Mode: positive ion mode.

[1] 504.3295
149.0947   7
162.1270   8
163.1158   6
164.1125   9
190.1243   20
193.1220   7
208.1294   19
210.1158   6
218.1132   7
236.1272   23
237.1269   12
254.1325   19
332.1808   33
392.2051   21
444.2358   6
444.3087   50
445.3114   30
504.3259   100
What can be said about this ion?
Likely formula C27H47NO6 ([M+Na]+, ion C27H47NNaO6+). A better scan would help confirm this. Confidence 0.87. Retention time: 7.6 min.
Assigned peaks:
- m/z 149.0947 C8H14NaO+
- m/z 162.1270 C11H16N+
- m/z 190.1243 C12H16NO+
- m/z 193.1220 C12H17O2+
- m/z 208.1294 C10H19NNaO2+
- m/z 392.2051 C19H31NNaO6+
- m/z 444.3087 C25H43NNaO4+ (C2H4O2 lost)

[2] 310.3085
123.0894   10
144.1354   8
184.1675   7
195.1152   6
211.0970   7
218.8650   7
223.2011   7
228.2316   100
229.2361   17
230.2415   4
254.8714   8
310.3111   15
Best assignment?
Likely formula C20H39NO ([M+H]+, ion C20H40NO+). A better scan would help confirm this. Confidence 0.86. Retention time: 7.8 min.
Structure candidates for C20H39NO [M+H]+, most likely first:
- N-cyclohexyltetradecanamide, CCCCCCCCCCCCCC(=O)NC1CCCCC1, p=42%
- not listed, p=58%
Assigned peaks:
- m/z 228.2316 C14H30NO+ (C6H10 lost)
- m/z 310.3111 C20H40NO+ precursor

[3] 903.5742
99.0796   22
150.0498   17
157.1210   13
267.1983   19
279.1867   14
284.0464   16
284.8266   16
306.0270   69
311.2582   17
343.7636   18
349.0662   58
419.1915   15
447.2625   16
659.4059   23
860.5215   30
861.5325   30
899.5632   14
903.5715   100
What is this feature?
Tentative composition C56H80NaO8+. This ion alone may not settle the call. Confidence 0.58. Retention time: 7.9 min.
Assigned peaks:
- m/z 99.0796 C6H11O+
- m/z 860.5215 C53H73NaO8+•
- m/z 861.5325 C53H74NaO8+ (C3H6 lost)
- m/z 903.5715 C56H80NaO8+ precursor

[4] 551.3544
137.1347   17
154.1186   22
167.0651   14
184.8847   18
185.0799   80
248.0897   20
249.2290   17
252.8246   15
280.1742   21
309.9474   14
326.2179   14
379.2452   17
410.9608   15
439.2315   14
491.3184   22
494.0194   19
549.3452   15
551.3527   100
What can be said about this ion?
Tentative composition C29H52NaO8+. A better scan would help confirm this. Retention time: 8.1 min.

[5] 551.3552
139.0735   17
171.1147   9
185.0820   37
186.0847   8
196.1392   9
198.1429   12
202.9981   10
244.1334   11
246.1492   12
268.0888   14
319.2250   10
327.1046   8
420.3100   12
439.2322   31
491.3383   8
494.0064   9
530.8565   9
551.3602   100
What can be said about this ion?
Likely formula C29H52O8 ([M+Na]+, ion C29H52NaO8+). A better scan would help confirm this. Confidence 0.78. Retention time: 8.1 min.
Assigned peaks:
- m/z 139.0735 C6H12NaO2+
- m/z 185.0820 C9H13O4+
- m/z 327.1046 C13H20NaO8+
- m/z 439.2322 C21H36NaO8+
- m/z 551.3602 C29H52NaO8+ precursor

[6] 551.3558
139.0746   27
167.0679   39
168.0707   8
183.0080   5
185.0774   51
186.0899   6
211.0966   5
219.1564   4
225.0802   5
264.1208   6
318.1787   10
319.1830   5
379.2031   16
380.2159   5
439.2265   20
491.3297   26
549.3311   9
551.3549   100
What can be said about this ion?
Likely formula C29H52O8 ([M+Na]+, ion C29H52NaO8+). Confidence 0.78. Retention time: 8.2 min.
Assigned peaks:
- m/z 139.0746 C8H11O2+
- m/z 167.0679 C7H12NaO3+
- m/z 185.0774 C7H14NaO4+
- m/z 211.0966 C11H15O4+
- m/z 318.1787 C17H27NaO4+•
- m/z 551.3549 C29H52NaO8+ precursor

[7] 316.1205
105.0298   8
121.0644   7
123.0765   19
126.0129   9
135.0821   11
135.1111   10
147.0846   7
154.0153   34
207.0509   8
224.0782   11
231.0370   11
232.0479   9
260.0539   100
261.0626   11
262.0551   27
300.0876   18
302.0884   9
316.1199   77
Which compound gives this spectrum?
The ion is C17H19ClN3O+. Some main peaks are unassigned, so the spectrum may be mixed. Retention time: 8.2 min.

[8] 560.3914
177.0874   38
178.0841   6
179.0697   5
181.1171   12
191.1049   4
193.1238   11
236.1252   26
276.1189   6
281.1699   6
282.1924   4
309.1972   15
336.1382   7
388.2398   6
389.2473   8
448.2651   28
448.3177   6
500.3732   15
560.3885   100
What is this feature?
Likely formula C31H55NO6 ([M+Na]+, ion C31H55NNaO6+). A better scan would help confirm this. Confidence 0.78. Retention time: 8.3 min.
Assigned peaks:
- m/z 177.0874 C9H14NaO2+
- m/z 178.0841 C8H13NNaO2+
- m/z 179.0697 C10H11O3+
- m/z 191.1049 C10H16NaO2+
- m/z 193.1238 C12H17O2+
- m/z 236.1252 C11H19NNaO3+
- m/z 276.1189 C13H19NNaO4+
- m/z 282.1924 C12H28NO6+
- m/z 448.2651 C23H39NNaO6+
- m/z 560.3885 C31H55NNaO6+ precursor

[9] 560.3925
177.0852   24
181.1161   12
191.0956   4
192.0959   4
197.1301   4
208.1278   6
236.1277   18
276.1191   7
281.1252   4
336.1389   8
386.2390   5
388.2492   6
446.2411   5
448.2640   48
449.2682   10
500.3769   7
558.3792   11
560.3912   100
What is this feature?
Likely formula C31H55NO6 ([M+Na]+, ion C31H55NNaO6+). A better scan would help confirm this. Confidence 0.78. Retention time: 8.3 min.
Assigned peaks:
- m/z 276.1191 C13H19NNaO4+
- m/z 388.2492 C21H35NNaO4+
- m/z 448.2640 C23H39NNaO6+
- m/z 500.3769 C31H50NO4+ (H5NaO2 lost)
- m/z 560.3912 C31H55NNaO6+ precursor

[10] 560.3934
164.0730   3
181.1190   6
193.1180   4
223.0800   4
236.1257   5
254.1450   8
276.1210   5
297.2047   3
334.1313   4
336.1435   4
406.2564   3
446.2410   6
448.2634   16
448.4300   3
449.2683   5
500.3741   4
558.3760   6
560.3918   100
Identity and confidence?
Likely formula C31H55NO6 ([M+Na]+, ion C31H55NNaO6+). A better scan would help confirm this. Confidence 0.76. Retention time: 8.3 min.
Assigned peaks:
- m/z 181.1190 C9H18NaO2+
- m/z 236.1257 C11H19NNaO3+
- m/z 276.1210 C13H19NNaO4+
- m/z 336.1435 C15H23NNaO6+
- m/z 560.3918 C31H55NNaO6+ precursor

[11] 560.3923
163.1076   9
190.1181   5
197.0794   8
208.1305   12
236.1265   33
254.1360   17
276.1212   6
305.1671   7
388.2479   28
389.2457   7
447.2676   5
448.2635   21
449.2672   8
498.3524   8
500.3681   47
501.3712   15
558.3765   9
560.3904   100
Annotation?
Likely formula C31H55NO6 ([M+Na]+, ion C31H55NNaO6+). Confidence 0.81. Retention time: 8.4 min.
Assigned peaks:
- m/z 208.1305 C10H19NNaO2+
- m/z 254.1360 C11H21NNaO4+
- m/z 388.2479 C21H35NNaO4+
- m/z 498.3524 C29H49NNaO4+ (C2H6O2 lost)
- m/z 500.3681 C29H51NNaO4+ (C2H4O2 lost)
- m/z 560.3904 C31H55NNaO6+ precursor

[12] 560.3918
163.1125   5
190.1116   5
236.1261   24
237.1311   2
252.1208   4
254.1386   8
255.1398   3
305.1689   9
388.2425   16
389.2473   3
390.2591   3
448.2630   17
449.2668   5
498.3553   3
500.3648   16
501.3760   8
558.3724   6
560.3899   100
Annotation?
The ion is C31H55NNaO6+. A better scan would help confirm this. Retention time: 8.4 min.

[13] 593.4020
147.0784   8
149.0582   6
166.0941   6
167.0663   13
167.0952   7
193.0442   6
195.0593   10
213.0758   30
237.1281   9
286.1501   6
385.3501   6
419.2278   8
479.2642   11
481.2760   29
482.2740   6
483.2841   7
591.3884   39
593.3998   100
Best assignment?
Tentative composition C32H58NaO8+. A better scan would help confirm this. Retention time: 8.7 min.

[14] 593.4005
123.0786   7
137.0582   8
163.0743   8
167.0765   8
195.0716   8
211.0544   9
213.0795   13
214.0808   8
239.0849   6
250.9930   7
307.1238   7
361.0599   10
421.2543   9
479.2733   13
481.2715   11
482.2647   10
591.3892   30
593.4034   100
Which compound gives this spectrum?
Tentative composition C32H58NaO8+. A better scan would help confirm this. Retention time: 8.7 min.

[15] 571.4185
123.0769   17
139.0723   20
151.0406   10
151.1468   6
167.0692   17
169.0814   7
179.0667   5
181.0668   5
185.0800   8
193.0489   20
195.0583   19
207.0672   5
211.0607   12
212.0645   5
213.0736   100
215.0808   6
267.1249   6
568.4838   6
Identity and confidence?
Tentative composition C32H59O8+. This ion alone may not settle the call. Some main peaks are unassigned, so the spectrum may be mixed. Retention time: 8.7 min.

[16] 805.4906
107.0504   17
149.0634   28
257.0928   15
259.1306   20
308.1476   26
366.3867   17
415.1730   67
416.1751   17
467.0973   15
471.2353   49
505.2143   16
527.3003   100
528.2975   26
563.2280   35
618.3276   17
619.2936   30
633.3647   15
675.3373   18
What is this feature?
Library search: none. No formula scored well. Low-mass fragments fit 107.0504 C7H7O+. Retention time: 8.8 min.

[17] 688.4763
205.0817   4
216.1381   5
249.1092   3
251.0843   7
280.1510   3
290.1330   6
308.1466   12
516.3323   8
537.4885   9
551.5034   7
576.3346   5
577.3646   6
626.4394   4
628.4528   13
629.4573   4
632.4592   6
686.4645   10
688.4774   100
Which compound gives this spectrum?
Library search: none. No formula scored well. Losses from the precursor: C2H4O2 to 628.4528. Retention time: 8.8 min.

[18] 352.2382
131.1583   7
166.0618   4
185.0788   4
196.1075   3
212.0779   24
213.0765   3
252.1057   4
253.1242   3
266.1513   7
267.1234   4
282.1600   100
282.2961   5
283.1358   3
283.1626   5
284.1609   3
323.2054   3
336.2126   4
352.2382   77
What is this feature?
[M+H]+ of C22H29N3O, probably CCC(C)(C)c1cc(-n2nc3ccccc3n2)c(O)c(C(C)(C)CC)c1. Confidence 0.81. Retention time: 8.8 min.
Structure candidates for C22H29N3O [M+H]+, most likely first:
- CCC(C)(C)c1cc(-n2nc3ccccc3n2)c(O)c(C(C)(C)CC)c1, p=81%
- not listed, p=19%
Assigned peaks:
- m/z 282.1600 C17H20N3O+ (C5H10 lost)
- m/z 352.2382 C22H30N3O+ precursor

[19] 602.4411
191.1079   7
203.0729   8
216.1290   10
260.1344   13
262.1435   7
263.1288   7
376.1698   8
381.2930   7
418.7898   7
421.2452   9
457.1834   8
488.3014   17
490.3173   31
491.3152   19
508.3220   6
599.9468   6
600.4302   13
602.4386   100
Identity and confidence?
Tentative composition C34H61NNaO6+. A better scan would help confirm this. Retention time: 8.8 min.

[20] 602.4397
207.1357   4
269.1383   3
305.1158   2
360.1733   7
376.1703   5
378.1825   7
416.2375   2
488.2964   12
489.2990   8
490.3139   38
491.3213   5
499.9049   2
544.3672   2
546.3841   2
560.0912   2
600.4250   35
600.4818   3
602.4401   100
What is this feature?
Tentative composition C34H61NNaO6+. A better scan would help confirm this. Retention time: 8.9 min.

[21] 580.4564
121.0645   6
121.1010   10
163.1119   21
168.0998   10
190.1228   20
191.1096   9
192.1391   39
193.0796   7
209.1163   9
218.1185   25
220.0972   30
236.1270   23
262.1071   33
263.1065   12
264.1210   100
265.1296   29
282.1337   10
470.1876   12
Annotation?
Tentative composition C34H62NO6+. This ion alone may not settle the call. Confidence 0.72. Retention time: 8.9 min.
Assigned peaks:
- m/z 121.0645 C8H9O+
- m/z 121.1010 C9H13+
- m/z 163.1119 C11H15O+
- m/z 190.1228 C12H16NO+
- m/z 192.1391 C12H18NO+
- m/z 209.1163 C12H17O3+
- m/z 218.1185 C13H16NO2+
- m/z 220.0972 C12H14NO3+
- m/z 236.1270 C13H18NO3+
- m/z 262.1071 C14H16NO4+
- m/z 265.1296 C14H19NO4+•
- m/z 282.1337 C14H20NO5+

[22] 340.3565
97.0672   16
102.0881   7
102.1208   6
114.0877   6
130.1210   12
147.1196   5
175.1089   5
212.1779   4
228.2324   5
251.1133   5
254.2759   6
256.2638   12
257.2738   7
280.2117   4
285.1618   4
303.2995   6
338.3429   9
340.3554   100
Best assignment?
Tentative composition C22H46NO+. Retention time: 9.0 min.

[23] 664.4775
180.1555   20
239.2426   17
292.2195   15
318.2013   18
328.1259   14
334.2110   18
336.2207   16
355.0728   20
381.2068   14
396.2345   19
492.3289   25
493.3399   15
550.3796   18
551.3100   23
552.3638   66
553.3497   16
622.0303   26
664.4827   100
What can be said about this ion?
Tentative composition C38H66NO8+. A better scan would help confirm this. Retention time: 9.1 min.

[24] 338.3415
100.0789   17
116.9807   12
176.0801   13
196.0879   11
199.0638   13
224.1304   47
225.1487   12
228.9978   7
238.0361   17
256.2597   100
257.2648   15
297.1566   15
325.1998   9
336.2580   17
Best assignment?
The ion is C22H44NO+. A better scan would help confirm this. Some main peaks are unassigned, so the spectrum may be mixed. Retention time: 9.1 min.

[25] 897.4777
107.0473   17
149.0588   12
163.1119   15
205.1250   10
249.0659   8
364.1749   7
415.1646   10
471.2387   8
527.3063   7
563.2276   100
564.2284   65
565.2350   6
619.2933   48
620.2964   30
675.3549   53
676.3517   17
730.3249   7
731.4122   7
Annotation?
Tentative composition C53H69O12+. Confidence 0.57. Retention time: 9.2 min.
Structure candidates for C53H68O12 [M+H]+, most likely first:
- CC(C)(C)c1cc(CCC(=O)OCC(COC(=O)CCc2ccc(O)cc2)(COC(=O)CCc2ccc(O)cc2)COC(=O)CCc2cc(C(C)(C)C)c(O)c(C(C)(C)C)c2)ccc1O (in silico), p=14%
- not listed, p=86%
Assigned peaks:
- m/z 149.0588 C9H9O2+
- m/z 163.1119 C11H15O+
- m/z 471.2387 C27H35O7+
- m/z 527.3063 C24H47O12+
- m/z 563.2276 C32H35O9+
- m/z 619.2933 C36H43O9+
- m/z 620.2964 C36H44O9+•
- m/z 675.3549 C40H51O9+

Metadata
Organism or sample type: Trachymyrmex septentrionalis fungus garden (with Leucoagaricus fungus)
MS platform: maXis
Sample: material: fungus garden; latitude and longitude as deposited: 34.41 N, 78.98 W; setting: North Carolina (colony collection site); extract: dichloromethane-methanol 2:1; method: UPLC C18 reversed phase, maXis Q-TOF, ESI positive; health: healthy
Project: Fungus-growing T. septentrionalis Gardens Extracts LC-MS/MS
Keywords: Trachymyrmex septentrionalis
Repository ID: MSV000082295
